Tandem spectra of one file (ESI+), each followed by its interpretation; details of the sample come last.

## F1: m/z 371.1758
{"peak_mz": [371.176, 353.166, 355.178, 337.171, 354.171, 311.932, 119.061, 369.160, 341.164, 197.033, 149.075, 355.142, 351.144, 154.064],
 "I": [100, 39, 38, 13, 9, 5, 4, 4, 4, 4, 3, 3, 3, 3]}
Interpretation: Ion formula probably C24H23N2O2+. This ion alone may not settle the call. RT = 0.7 min

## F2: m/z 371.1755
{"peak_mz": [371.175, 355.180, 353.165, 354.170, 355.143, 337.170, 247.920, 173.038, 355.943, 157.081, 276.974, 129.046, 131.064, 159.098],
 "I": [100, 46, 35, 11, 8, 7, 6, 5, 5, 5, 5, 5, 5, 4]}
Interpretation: Neutral losses: H2O to 353.165. Formula candidates: C16H27N4O4S+ (score 0.10, explains 50%). RT = 0.8 min

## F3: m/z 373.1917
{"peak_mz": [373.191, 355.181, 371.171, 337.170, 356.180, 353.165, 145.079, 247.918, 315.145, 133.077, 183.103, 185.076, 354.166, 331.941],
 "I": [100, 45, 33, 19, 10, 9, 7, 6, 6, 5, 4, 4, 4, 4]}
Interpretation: Ion formula probably C24H25N2O2+. This ion alone may not settle the call. RT = 0.8 min

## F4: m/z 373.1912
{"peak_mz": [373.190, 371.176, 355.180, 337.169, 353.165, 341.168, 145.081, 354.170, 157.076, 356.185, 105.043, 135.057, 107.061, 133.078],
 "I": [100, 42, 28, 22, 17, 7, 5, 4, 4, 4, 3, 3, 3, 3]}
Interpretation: Neutral losses: H2O to 355.180, 2 H2O to 337.169. Formula candidates: C16H29N4O4S+ (score 0.58, explains 55%). If right, neutral C16H28N4O4S, [M+H]+. Under C16H29N4O4S+: assigned ions: 355.180 C16H27N4O3S+, 337.169 C16H25N4O2S+, 157.076 C10H9N2+, 107.061 C6H7N2+. RT = 0.9 min

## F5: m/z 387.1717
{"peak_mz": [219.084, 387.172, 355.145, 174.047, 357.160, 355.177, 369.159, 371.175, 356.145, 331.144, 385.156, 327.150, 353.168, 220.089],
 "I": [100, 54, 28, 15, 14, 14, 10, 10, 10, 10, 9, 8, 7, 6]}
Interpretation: Neutral losses: H2O to 369.159, CH2O to 357.160, CH4O to 355.145. RT = 0.9 min

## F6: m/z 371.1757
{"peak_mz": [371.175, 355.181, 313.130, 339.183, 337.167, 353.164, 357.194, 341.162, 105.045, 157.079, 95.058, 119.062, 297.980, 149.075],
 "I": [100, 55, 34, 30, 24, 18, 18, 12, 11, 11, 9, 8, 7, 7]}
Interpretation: Neutral losses: H2O to 353.164. Small ions: 105.045 C6H5N2+. RT = 0.9 min

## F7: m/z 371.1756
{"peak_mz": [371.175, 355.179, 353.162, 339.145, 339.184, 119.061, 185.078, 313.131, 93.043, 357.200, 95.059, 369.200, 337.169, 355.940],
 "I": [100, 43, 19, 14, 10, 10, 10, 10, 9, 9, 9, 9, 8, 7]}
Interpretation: Small ions: 119.061 C7H7N2+. RT = 1.0 min

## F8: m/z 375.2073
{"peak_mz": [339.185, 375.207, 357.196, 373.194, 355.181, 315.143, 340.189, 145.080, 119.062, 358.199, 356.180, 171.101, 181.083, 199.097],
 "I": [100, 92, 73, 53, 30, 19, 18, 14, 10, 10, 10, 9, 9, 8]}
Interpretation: Ion formula probably C24H27N2O2+. A better scan would help confirm this. RT = 1.1 min.
Peak assignments: 339.185 C24H23N2+ (2 H2O lost); 357.196 C24H25N2O+ (H2O lost); 375.207 precursor

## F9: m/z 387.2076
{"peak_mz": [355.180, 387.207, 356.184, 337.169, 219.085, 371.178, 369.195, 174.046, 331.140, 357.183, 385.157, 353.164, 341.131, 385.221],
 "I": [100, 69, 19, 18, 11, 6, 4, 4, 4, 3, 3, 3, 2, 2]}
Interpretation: Neutral losses: CH4O to 355.180. Formula candidates: C25H27N2O2+ (score 0.89, explains 50%). If right, neutral C25H26N2O2, [M+H]+. Under C25H27N2O2+: fragments: 369.195 C25H25N2O+, 355.180 C24H23N2O+, 337.169 C24H21N2+. RT = 1.1 min

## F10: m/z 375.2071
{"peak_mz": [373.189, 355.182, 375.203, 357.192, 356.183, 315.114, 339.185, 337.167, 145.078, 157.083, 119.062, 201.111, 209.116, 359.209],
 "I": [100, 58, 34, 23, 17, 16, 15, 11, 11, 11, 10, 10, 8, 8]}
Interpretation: Ion formula probably C24H27N2O2+. RT = 1.1 min

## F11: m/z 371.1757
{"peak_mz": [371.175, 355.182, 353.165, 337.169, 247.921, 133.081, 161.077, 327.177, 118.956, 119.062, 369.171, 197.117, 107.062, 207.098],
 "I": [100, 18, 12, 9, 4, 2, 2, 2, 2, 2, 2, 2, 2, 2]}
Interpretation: Neutral losses: H2O to 353.165. RT = 1.1 min

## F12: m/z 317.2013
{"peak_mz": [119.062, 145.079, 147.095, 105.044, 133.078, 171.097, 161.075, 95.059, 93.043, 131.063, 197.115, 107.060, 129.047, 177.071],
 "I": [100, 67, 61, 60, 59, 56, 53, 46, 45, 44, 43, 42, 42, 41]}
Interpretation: Small ions: 107.060 C6H7N2+, 105.044 C6H5N2+. RT = 1.1 min

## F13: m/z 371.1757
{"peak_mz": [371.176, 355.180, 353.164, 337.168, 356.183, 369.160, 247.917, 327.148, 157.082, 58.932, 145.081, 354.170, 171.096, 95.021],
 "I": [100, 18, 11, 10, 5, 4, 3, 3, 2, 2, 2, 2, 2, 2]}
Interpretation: Neutral losses: H2O to 353.164. Formula candidates: C16H27N4O4S+ (score 0.68, explains 62%). If right, neutral C16H26N4O4S, [M+H]+. Under C16H27N4O4S+: main product ions: 353.164 C16H25N4O3S+, 327.148 C14H23N4O3S+, 171.096 C8H15N2S+. RT = 1.1 min

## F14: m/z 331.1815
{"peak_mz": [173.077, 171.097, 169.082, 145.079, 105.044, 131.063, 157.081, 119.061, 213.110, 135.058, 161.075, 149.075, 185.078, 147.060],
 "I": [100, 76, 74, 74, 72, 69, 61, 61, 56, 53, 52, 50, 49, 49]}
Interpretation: Unassigned. RT = 1.1 min

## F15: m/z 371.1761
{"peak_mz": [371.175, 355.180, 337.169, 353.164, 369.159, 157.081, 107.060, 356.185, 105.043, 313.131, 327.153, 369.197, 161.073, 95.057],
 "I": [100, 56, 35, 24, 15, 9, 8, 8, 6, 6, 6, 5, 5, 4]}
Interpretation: Neutral losses: H2O to 353.164. Formula candidates: C24H23N2O2+ (score 0.78, explains 38%). If right, neutral C24H22N2O2, [M+H]+. Under C24H23N2O2+: fragments: 353.164 C24H21N2O+, 107.060 C6H7N2+. RT = 1.2 min

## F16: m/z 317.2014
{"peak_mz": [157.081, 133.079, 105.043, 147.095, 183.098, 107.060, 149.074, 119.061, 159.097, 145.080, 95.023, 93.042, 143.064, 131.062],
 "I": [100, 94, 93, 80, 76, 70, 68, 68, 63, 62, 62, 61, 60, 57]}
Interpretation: Small ions: 107.060 C6H7N2+. RT = 1.2 min

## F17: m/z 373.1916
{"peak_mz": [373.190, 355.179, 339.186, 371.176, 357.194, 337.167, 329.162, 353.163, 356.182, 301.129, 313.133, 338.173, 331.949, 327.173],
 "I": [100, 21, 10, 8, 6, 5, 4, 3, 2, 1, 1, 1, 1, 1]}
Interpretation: Ion formula probably C24H25N2O2+. This ion alone may not settle the call. RT = 1.2 min

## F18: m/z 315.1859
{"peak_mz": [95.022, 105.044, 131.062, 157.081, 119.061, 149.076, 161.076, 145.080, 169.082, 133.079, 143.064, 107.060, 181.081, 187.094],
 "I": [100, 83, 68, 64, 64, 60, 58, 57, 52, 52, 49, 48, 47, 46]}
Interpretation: Small ions: 107.060 C6H7N2+. RT = 1.2 min

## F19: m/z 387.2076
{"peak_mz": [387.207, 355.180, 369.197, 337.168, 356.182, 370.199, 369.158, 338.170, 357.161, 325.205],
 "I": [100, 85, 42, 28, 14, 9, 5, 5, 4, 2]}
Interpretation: Neutral losses: H2O to 369.197, CH4O to 355.180. RT = 1.2 min

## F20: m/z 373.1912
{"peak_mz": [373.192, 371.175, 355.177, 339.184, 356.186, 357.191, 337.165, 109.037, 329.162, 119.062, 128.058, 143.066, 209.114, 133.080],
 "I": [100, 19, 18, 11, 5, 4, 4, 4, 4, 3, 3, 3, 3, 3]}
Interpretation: Ion formula probably C24H25N2O2+. This ion alone may not settle the call. RT = 1.2 min

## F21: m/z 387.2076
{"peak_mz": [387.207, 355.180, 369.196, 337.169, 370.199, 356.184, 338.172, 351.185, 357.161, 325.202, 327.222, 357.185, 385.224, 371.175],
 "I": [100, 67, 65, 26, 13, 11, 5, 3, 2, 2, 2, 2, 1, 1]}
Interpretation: Neutral losses: H2O to 369.196, CH4O to 355.180. Formula candidates: C25H27N2O2+ (score 0.96, explains 55%). If right, neutral C25H26N2O2, [M+H]+. Under C25H27N2O2+: fragment formulas: 369.196 C25H25N2O+, 355.180 C24H23N2O+, 351.185 C25H23N2+, 337.169 C24H21N2+. RT = 1.3 min

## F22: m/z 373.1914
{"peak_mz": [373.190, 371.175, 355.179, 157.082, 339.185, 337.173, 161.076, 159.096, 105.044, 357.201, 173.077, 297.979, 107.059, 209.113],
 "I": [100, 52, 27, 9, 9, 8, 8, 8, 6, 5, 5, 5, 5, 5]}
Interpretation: Ion formula probably C24H25N2O2+. This ion alone may not settle the call. RT = 1.3 min

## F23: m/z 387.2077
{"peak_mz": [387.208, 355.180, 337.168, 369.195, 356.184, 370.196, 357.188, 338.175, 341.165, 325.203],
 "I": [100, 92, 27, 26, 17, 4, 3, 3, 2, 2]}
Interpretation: Neutral losses: H2O to 369.195, CH4O to 355.180. Formula candidates: C16H37O6P2+ (score 0.30, explains 60%); C21H33NaO3P+ (score 0.15, explains 63%). RT = 1.3 min

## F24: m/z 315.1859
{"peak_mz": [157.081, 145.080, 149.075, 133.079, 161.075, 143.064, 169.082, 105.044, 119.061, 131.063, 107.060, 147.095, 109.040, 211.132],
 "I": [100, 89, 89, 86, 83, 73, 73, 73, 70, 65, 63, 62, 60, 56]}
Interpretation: Small ions: 107.060 C6H7N2+. RT = 1.3 min

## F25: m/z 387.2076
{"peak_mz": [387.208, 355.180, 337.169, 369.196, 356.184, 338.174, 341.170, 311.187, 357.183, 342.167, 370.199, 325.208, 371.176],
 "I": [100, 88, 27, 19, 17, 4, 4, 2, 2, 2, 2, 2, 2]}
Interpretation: Neutral losses: H2O to 369.196, CH4O to 355.180. Formula candidates: C25H27N2O2+ (score 0.90, explains 53%). If right, neutral C25H26N2O2, [M+H]+. Under C25H27N2O2+: assigned ions: 369.196 C25H25N2O+, 355.180 C24H23N2O+, 337.169 C24H21N2+. RT = 1.3 min

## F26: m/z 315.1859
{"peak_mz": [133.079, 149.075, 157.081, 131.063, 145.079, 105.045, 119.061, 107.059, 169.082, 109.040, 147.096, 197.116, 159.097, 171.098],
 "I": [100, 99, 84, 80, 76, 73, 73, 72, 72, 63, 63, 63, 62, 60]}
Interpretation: Small ions: 109.040 C5H5N2O+, 105.045 C6H5N2+. RT = 1.3 min

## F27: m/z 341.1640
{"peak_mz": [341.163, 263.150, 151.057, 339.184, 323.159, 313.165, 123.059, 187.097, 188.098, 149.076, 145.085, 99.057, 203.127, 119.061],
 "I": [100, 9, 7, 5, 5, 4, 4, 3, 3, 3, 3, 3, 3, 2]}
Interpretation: Small ions: 119.061 C7H7N2+. RT = 1.3 min

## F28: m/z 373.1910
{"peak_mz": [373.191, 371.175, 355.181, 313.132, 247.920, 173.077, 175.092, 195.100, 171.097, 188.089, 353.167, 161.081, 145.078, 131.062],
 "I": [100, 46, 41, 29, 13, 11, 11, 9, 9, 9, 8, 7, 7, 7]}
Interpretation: Small ions: 161.081 C7H13O4+. RT = 1.3 min

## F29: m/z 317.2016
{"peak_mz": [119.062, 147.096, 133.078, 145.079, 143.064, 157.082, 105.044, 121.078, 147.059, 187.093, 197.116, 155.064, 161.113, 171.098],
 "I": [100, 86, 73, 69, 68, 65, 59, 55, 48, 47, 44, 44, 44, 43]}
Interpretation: Small ions: 105.044 C6H5N2+. RT = 1.4 min

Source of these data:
Source: Sarcophyton glaucum
Acquired on: maXis
Setting: Wonder Channel
Latitude and longitude as deposited: 7.18 N, 134.36 E
Method: C18 reverse phase, ESI positive, maXis
Extract: dichloromethane-methanol (1:1)
Material: soft coral crude extract
Strain: S. glaucum clade F
Dataset: Sarcophyton coral samples from Palau
MassIVE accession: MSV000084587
